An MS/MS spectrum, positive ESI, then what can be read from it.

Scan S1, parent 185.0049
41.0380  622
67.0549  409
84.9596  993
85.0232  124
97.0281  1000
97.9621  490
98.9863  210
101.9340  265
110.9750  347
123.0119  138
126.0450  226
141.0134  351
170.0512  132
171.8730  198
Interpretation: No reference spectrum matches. No formula scored well. RT 369 s.

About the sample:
Species: Fraxinus excelsior
MS platform: 6520 Q-TOF LC/MS (Agilent)
Study design: Untargeted leaf metabolomics of ash (Fraxinus excelsior) trees with low or high susceptibility to ash dieback caused by Hymenoscyphus fraxineus. Five tolerant and five susceptible genotypes were each sampled in triplicate to find discriminating features such as iridoid glycosides.
Extract: 80% methanol
Genotype: tree genotype I
Material: leaf
Health: high susceptibility to ash dieback
Title: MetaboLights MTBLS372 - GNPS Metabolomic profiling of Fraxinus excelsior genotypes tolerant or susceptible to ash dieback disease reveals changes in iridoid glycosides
